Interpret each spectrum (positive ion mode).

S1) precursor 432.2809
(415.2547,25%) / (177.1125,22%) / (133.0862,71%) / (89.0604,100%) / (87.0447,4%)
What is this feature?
Losses from the precursor: NH3 to 415.2547. [M+NH4]+ of C18H38O10, probably Nonaethylene glycol, OCCOCCOCCOCCOCCOCCOCCOCCOCCO. Likely class: Organooxygen compounds. (p = 0.88). Eluted at 229 s.
Structure candidates for C18H38O10 [M+NH4]+, most likely first: 0.88 Nonaethylene glycol, OCCOCCOCCOCCOCCOCCOCCOCCOCCO | 0.12 not listed

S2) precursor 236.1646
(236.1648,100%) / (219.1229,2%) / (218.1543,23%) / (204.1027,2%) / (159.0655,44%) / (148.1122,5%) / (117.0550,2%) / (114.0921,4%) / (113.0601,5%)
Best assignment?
Losses from the precursor: H2O to 218.1543. Ion formula probably C14H22NO2+. Eluted at 232 s.

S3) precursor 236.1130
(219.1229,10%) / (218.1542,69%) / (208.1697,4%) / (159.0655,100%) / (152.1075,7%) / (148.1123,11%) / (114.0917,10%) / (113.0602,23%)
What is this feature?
Main product ions: 159.0655 C7H11O4+, 113.0602 C6H9O2+. [M+NH4]+ of C9H14O6, probably triacetin, CC(=O)OCC(COC(C)=O)OC(C)=O. (p = 0.76). Eluted at 233 s.
Structure candidates for C9H14O6 [M+NH4]+, most likely first: 0.76 triacetin, CC(=O)OCC(COC(C)=O)OC(C)=O | 0.05 1,1-diacetyloxypropan-2-yl acetate, CC(=O)OC(C)C(OC(C)=O)OC(C)=O | 0.04 [2-acetyloxy-2-(2-oxopropoxy)ethyl] acetate, CC(=O)COC(COC(C)=O)OC(C)=O | 0.15 not listed

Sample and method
Source given for the study: environmental samples
Instrument: Q Exactive
This injection: method: acidic mobile phase; material: seawater dissolved organic matter; setting: surface seawater, pier
Data set: 2D-DOM I
Tags: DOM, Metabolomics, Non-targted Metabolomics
